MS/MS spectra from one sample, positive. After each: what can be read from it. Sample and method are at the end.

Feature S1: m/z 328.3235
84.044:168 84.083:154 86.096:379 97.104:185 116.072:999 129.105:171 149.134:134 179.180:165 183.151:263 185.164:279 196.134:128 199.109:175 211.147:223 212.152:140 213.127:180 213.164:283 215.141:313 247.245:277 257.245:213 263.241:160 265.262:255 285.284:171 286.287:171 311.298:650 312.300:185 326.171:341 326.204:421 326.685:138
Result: Best ion formula, uncertain: C20H42NO2+. It comes off at 2.1 min.

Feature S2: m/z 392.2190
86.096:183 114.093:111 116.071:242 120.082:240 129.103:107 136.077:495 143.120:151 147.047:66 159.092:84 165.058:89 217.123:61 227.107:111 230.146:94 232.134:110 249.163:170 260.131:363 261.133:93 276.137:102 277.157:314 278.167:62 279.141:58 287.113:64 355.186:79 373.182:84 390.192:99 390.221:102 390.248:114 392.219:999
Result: C20H30N3O5+; most likely C20H29N3O5 as [M+H]+. No structure assigned. This scan alone may not settle the call. It comes off at 2.1 min.
Peak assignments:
  392.219 precursor
  279.141 C19H19O2+
  278.167 C18H20N3+
  277.157 C15H21N2O3+
  260.131 C15H18NO3+
  232.134 C14H18NO2+
  227.107 C15H15O2+
  217.123 C14H17O2+
  159.092 C10H11N2+
  143.120 C7H15N2O+
  136.077 C8H10NO+
  129.103 C6H13N2O+
  120.082 C8H10N+
  116.071 C5H10NO2+
  114.093 C6H12NO+
  86.096 C5H12N+
Chance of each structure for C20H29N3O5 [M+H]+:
  Leu-Tyr-Pro, CC(C)CC(N)C(=O)NC(Cc1ccc(O)cc1)C(=O)N1CCCC1C(=O)O, p=0.11
  Tyr-Leu-Pro, CC(C)CC(NC(=O)C(N)Cc1ccc(O)cc1)C(=O)N1CCCC1C(=O)O, p=0.10
  Tyr-Ile-Pro, CCC(C)C(NC(=O)C(N)Cc1ccc(O)cc1)C(=O)N1CCCC1C(=O)O, p=0.09
  Ile-Tyr-Pro, CCC(C)C(N)C(=O)NC(Cc1ccc(O)cc1)C(=O)N1CCCC1C(=O)O, p=0.07
  not listed, p=0.63

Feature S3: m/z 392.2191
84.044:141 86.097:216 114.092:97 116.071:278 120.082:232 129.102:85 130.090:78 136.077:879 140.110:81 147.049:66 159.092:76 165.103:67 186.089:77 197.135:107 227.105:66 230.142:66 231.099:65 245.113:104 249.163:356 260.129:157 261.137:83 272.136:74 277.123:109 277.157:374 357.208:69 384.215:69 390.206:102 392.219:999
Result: C20H30N3O5+; most likely C20H29N3O5 as [M+H]+. No structure assigned. This scan alone may not settle the call. It comes off at 2.2 min.
Peak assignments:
  392.219 precursor
  277.157 C15H21N2O3+
  277.123 C19H17O2+
  260.129 C15H18NO3+
  245.113 C10H17N2O5+
  231.099 C9H15N2O5+
  227.105 C10H15N2O4+
  197.135 C15H17+
  186.089 C7H12N3O3+
  165.103 C9H13N2O+
  159.092 C10H11N2+
  140.110 C8H14NO+
  136.077 C8H10NO+
  129.102 C6H13N2O+
  120.082 C8H10N+
  116.071 C5H10NO2+
  114.092 C6H12NO+
  86.097 C5H12N+
  84.044 C4H6NO+
Chance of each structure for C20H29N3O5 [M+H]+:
  Leu-Tyr-Pro, CC(C)CC(N)C(=O)NC(Cc1ccc(O)cc1)C(=O)N1CCCC1C(=O)O, p=0.12
  Tyr-Leu-Pro, CC(C)CC(NC(=O)C(N)Cc1ccc(O)cc1)C(=O)N1CCCC1C(=O)O, p=0.11
  Tyr-Ile-Pro, CCC(C)C(NC(=O)C(N)Cc1ccc(O)cc1)C(=O)N1CCCC1C(=O)O, p=0.10
  Ile-Tyr-Pro, CCC(C)C(N)C(=O)NC(Cc1ccc(O)cc1)C(=O)N1CCCC1C(=O)O, p=0.08
  not listed, p=0.59

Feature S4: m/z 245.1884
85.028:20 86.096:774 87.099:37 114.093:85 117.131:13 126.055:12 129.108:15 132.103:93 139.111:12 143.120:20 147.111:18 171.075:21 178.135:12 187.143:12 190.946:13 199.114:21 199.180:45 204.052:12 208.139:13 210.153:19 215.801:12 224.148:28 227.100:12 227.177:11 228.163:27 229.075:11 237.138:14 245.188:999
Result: [M+H]+ of C12H24N2O3; a weak lead is Leucylleucine, CC(C)CC(N)C(=O)NC(CC(C)C)C(=O)O or something close to it. Class: Carboxylic acids and derivatives. It comes off at 2.2 min.
Peak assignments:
  245.188 precursor
  199.180 C11H23N2O+
  132.103 C6H14NO2+
  114.093 C6H12NO+
  86.096 C5H12N+
Chance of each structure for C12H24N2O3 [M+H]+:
  Leucylleucine, CC(C)CC(N)C(=O)NC(CC(C)C)C(=O)O, p=0.53
  H-Leu-Ile-OH, CCC(C)C(NC(=O)C(N)CC(C)C)C(=O)O, p=0.05
  H-Ile-Leu-OH, CCC(C)C(N)C(=O)NC(CC(C)C)C(=O)O, p=0.04
  Isoleucylisoleucine, CCC(C)C(N)C(=O)NC(C(=O)O)C(C)CC, p=0.03
  not listed, p=0.35

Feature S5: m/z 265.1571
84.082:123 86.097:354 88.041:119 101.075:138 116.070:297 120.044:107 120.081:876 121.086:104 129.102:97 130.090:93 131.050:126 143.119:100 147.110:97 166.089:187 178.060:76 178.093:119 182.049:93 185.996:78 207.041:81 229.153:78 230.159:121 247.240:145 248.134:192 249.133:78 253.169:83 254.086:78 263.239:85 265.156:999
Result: C14H21N2O3+; most likely C14H20N2O3 as [M+H]+. No structure assigned. Class: Carboxylic acids and derivatives. This scan alone may not settle the call. It comes off at 2.2 min.
Peak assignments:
  265.156 precursor
  166.089 C9H12NO2+
  143.119 C7H15N2O+
  131.050 C9H7O+
  129.102 C6H13N2O+
  120.081 C8H10N+
  120.044 C7H6NO+
  116.070 C5H10NO2+
  88.041 C3H6NO2+
  86.097 C5H12N+
  84.082 C5H10N+

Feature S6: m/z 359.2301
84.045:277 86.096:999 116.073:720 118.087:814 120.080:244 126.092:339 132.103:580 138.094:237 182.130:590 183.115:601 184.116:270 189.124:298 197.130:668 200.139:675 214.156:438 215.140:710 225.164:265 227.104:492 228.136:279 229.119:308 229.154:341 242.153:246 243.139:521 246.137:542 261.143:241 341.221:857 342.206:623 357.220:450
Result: C16H31N4O5+; most likely C16H30N4O5 as [M+H]+. No structure assigned. It comes off at 2.2 min.
Peak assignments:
  342.206 C16H28N3O5+
  341.221 C16H29N4O4+
  261.143 C11H21N2O5+
  246.137 C11H20NO5+
  242.153 C11H20N3O3+
  229.154 C11H21N2O3+
  229.119 C10H17N2O4+
  228.136 C10H18N3O3+
  227.104 C10H15N2O4+
  215.140 C10H19N2O3+
  214.156 C10H20N3O2+
  200.139 C9H18N3O2+
  197.130 C10H17N2O2+
  189.124 C8H17N2O3+
  183.115 C9H15N2O2+
  182.130 C9H16N3O+
  138.094 C8H12NO+
  132.103 C6H14NO2+
  126.092 C7H12NO+
  120.080 C8H10N+
  118.087 C5H12NO2+
  86.096 C5H12N+
  84.045 C4H6NO+

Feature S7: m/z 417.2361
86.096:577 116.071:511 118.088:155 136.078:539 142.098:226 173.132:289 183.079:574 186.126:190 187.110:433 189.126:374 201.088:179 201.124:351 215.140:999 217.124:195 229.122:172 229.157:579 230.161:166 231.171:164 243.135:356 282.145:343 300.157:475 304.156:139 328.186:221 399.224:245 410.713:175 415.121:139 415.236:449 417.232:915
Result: C18H33N4O7+; most likely C18H32N4O7 as [M+H]+. No structure assigned. This scan alone may not settle the call. It comes off at 2.2 min.
Peak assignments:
  417.232 precursor
  399.224 C18H31N4O6+
  328.186 C15H26N3O5+
  300.157 C13H22N3O5+
  282.145 C13H20N3O4+
  243.135 C11H19N2O4+
  231.171 C11H23N2O3+
  229.157 C11H21N2O3+
  217.124 C14H17O2+
  215.140 C10H19N2O3+
  201.124 C9H17N2O3+
  201.088 C8H13N2O4+
  189.126 C8H17N2O3+
  187.110 C8H15N2O3+
  183.079 C8H11N2O3+
  173.132 C13H17+
  142.098 C6H12N3O+
  136.078 C8H10NO+
  118.088 C5H12NO2+
  116.071 C5H10NO2+
  86.096 C5H12N+

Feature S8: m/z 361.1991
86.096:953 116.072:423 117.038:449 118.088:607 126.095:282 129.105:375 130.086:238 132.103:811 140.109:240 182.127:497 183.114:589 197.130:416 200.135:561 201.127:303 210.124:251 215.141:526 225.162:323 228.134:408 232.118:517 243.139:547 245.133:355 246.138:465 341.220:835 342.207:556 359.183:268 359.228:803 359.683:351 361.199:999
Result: Best ion formula, uncertain: C16H29N2O7+. This scan alone may not settle the call. It comes off at 2.2 min.
Peak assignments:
  361.199 precursor
  232.118 C10H18NO5+
  225.162 C12H21N2O2+
  215.141 C10H19N2O3+
  201.127 C14H17O+
  197.130 C10H17N2O2+
  183.114 C9H15N2O2+
  140.109 C8H14NO+
  132.103 C6H14NO2+
  130.086 C6H12NO2+
  118.088 C5H12NO2+
  116.072 C5H10NO2+
  86.096 C5H12N+

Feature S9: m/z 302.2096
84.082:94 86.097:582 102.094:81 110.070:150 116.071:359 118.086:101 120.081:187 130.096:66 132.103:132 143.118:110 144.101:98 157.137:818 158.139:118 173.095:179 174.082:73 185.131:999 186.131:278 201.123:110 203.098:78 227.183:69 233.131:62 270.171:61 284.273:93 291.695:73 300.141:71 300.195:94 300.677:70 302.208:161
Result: C14H28N3O4+; most likely C14H27N3O4 as [M+H]+. No structure assigned. It comes off at 2.2 min.
Peak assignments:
  302.208 precursor
  201.123 C9H17N2O3+
  185.131 C9H17N2O2+
  173.095 C12H13O+
  143.118 C7H15N2O+
  132.103 C6H14NO2+
  120.081 C8H10N+
  118.086 C5H12NO2+
  116.071 C5H10NO2+
  110.070 C5H8N3+
  86.097 C5H12N+
  84.082 C5H10N+
Chance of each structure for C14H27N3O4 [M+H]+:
  Ala-Ile-Val, CCC(C)C(NC(=O)C(C)N)C(=O)NC(C(=O)O)C(C)C, p=0.06
  Ala-Leu-Val, CC(C)CC(NC(=O)C(C)N)C(=O)NC(C(=O)O)C(C)C, p=0.04
  not listed, p=0.90

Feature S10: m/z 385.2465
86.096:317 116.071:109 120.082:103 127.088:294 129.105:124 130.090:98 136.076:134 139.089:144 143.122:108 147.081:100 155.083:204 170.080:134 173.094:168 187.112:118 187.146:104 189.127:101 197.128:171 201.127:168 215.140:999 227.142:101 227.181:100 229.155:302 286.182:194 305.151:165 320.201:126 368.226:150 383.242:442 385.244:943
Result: Best ion formula, uncertain: C18H33N4O5+. This scan alone may not settle the call. It comes off at 2.2 min.
Peak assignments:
  385.244 precursor
  320.201 C17H26N3O3+
  229.155 C11H21N2O3+
  215.140 C10H19N2O3+
  187.146 C9H19N2O2+
  187.112 C13H15O+
  173.094 C7H13N2O3+
  155.083 C7H11N2O2+
  147.081 C10H11O+
  139.089 C7H11N2O+
  136.076 C8H10NO+
  127.088 C6H11N2O+
  120.082 C8H10N+
  116.071 C5H10NO2+
  86.096 C5H12N+

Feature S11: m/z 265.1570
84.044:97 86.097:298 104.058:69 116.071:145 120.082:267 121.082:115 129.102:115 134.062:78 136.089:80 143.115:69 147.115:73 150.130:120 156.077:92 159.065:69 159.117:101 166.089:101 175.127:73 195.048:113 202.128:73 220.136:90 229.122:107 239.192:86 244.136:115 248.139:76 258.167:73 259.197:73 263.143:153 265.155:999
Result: C14H21N2O3+; most likely C14H20N2O3 as [M+H]+. No structure assigned. Class: Carboxylic acids and derivatives. This scan alone may not settle the call. It comes off at 2.2 min.
Peak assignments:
  265.155 precursor
  220.136 C13H18NO2+
  166.089 C9H12NO2+
  159.117 C12H15+
  150.130 C10H16N+
  147.115 C6H15N2O2+
  134.062 C8H8NO+
  129.102 C6H13N2O+
  120.082 C8H10N+
  116.071 C5H10NO2+
  86.097 C5H12N+
  84.044 C4H6NO+

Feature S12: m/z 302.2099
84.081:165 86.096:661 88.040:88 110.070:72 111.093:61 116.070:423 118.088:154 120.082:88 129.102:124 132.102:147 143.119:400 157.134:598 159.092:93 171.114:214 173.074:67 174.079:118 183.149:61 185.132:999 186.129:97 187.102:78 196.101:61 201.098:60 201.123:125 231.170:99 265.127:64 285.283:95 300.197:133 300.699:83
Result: C14H28N3O4+; most likely C14H27N3O4 as [M+H]+. No structure assigned. It comes off at 2.2 min.
Peak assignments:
  231.170 C11H23N2O3+
  201.123 C9H17N2O3+
  186.129 C13H16N+
  185.132 C9H17N2O2+
  183.149 C10H19N2O+
  174.079 C7H12NO4+
  171.114 C8H15N2O2+
  159.092 C10H11N2+
  157.134 C8H17N2O+
  143.119 C7H15N2O+
  132.102 C6H14NO2+
  129.102 C6H13N2O+
  120.082 C8H10N+
  118.088 C5H12NO2+
  116.070 C5H10NO2+
  111.093 C6H11N2+
  88.040 C3H6NO2+
  86.096 C5H12N+
  84.081 C5H10N+
Chance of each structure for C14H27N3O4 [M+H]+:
  Ala-Ile-Val, CCC(C)C(NC(=O)C(C)N)C(=O)NC(C(=O)O)C(C)C, p=0.06
  Ala-Leu-Val, CC(C)CC(NC(=O)C(C)N)C(=O)NC(C(=O)O)C(C)C, p=0.04
  not listed, p=0.90

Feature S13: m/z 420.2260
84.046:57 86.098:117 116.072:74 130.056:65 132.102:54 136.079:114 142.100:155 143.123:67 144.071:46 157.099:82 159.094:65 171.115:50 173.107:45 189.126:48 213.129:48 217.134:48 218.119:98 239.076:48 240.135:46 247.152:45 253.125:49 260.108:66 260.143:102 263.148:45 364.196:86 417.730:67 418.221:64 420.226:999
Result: C20H30N5O5+; most likely C20H29N5O5 as [M+H]+. No structure assigned. This scan alone may not settle the call. It comes off at 2.2 min.
Peak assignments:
  420.226 precursor
  364.196 C17H26N5O4+
  260.108 C18H14NO+
  253.125 C17H17O2+
  240.135 C11H18N3O3+
  218.119 C13H16NO2+
  217.134 C13H17N2O+
  213.129 C15H17O+
  189.126 C8H17N2O3+
  173.107 C11H13N2+
  171.115 C8H15N2O2+
  159.094 C10H11N2+
  157.099 C7H13N2O2+
  132.102 C6H14NO2+
  116.072 C5H10NO2+
  86.098 C5H12N+
  84.046 C4H6NO+
Chance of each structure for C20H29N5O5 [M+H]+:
  NC(N)=NCCCCC(=O)NC(Cc1ccc(O)cc1)C(=O)N1CCCC1C(=O)O (in silico), p=0.19
  not listed, p=0.81

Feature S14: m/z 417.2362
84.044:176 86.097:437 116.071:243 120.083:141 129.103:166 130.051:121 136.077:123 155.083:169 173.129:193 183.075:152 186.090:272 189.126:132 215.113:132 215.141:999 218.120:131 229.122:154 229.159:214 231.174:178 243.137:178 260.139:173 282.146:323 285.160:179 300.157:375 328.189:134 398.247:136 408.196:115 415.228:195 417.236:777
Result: Best ion formula, uncertain: C18H33N4O7+. This scan alone may not settle the call. It comes off at 2.2 min.
Peak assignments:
  417.236 precursor
  328.189 C15H26N3O5+
  300.157 C13H22N3O5+
  282.146 C13H20N3O4+
  229.159 C16H21O+
  218.120 C13H16NO2+
  215.141 C10H19N2O3+
  215.113 C8H15N4O3+
  173.129 C8H17N2O2+
  155.083 C7H11N2O2+
  136.077 C8H10NO+
  130.051 C5H8NO3+
  129.103 C6H13N2O+
  120.083 C8H10N+
  116.071 C5H10NO2+
  86.097 C5H12N+
  84.044 C4H6NO+

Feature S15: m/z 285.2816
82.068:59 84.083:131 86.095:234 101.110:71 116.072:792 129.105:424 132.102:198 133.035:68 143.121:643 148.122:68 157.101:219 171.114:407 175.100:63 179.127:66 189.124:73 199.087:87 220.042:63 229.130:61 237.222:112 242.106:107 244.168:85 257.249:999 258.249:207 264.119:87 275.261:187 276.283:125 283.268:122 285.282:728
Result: Losses from the precursor: C2H4 to 257.249. Fragments with one fitting formula: 84.083 C5H10N+. It comes off at 2.2 min.

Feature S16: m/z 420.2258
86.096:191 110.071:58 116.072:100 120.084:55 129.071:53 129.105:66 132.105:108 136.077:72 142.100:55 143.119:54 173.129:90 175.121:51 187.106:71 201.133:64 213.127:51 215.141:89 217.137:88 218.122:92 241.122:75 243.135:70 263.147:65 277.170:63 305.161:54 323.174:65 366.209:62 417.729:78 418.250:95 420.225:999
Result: C20H30N5O5+; most likely C20H29N5O5 as [M+H]+. No structure assigned. Class: Carboxylic acids and derivatives. This scan alone may not settle the call. It comes off at 2.2 min.
Peak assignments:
  420.225 precursor
  323.174 C15H23N4O4+
  305.161 C15H21N4O3+
  243.135 C11H19N2O4+
  217.137 C13H17N2O+
  215.141 C10H19N2O3+
  175.121 C6H15N4O2+
  173.129 C8H17N2O2+
  143.119 C7H15N2O+
  136.077 C8H10NO+
  129.071 C10H9+
  116.072 C5H10NO2+
  110.071 C5H8N3+
  86.096 C5H12N+
Chance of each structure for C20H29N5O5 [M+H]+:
  NC(N)=NCCCCC(=O)NC(Cc1ccc(O)cc1)C(=O)N1CCCC1C(=O)O (in silico), p=0.19
  not listed, p=0.81

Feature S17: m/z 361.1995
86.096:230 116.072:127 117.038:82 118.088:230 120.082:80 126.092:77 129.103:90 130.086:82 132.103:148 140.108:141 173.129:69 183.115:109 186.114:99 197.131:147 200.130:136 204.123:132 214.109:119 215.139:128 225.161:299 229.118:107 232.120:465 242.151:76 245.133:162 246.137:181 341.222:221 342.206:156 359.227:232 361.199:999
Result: Best ion formula, uncertain: C16H29N2O7+. This scan alone may not settle the call. It comes off at 2.3 min.
Peak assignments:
  361.199 precursor
  232.120 C10H18NO5+
  229.118 C10H17N2O4+
  225.161 C12H21N2O2+
  215.139 C10H19N2O3+
  214.109 C10H16NO4+
  204.123 C9H18NO4+
  200.130 C10H18NO3+
  197.131 C10H17N2O2+
  186.114 C9H16NO3+
  183.115 C9H15N2O2+
  173.129 C8H17N2O2+
  140.108 C8H14NO+
  132.103 C6H14NO2+
  130.086 C6H12NO2+
  129.103 C6H13N2O+
  126.092 C7H12NO+
  120.082 C8H10N+
  118.088 C5H12NO2+
  116.072 C5H10NO2+
  86.096 C5H12N+

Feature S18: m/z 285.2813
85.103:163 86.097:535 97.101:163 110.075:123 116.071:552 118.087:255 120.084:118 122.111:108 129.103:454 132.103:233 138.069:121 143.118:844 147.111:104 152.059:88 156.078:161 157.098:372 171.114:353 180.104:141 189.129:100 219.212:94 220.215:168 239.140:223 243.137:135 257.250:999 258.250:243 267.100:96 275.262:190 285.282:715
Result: Losses from the precursor: C2H4 to 257.250. Fragments with one fitting formula: 97.101 C7H13+, 85.103 C6H13+. It comes off at 2.3 min.

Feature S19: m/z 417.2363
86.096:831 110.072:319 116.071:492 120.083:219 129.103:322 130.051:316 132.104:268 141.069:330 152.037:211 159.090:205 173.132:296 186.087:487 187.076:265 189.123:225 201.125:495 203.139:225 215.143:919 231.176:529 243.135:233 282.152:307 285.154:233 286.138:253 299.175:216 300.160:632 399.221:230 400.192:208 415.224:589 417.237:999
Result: Best ion formula, uncertain: C18H33N4O7+. This scan alone may not settle the call. It comes off at 2.3 min.
Peak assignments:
  417.237 precursor
  299.175 C13H23N4O4+
  243.135 C11H19N2O4+
  231.176 C16H23O+
  215.143 C15H19O+
  203.139 C9H19N2O3+
  201.125 C9H17N2O3+
  189.123 C8H17N2O3+
  187.076 C12H11O2+
  186.087 C7H12N3O3+
  173.132 C13H17+
  152.037 C7H6NO3+
  141.069 C11H9+
  132.104 C6H14NO2+
  130.051 C5H8NO3+
  129.103 C6H13N2O+
  120.083 C8H10N+
  116.071 C5H10NO2+
  110.072 C5H8N3+
  86.096 C5H12N+

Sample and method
Source: Mus musculus
Instrument: maXis
Preparation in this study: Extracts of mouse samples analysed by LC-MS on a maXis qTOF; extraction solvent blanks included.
Sample: model: MUP-uPA; genotype: Cd8a knockout
Title: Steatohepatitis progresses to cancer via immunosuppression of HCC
Tags: HCC, NAFLD, NASH
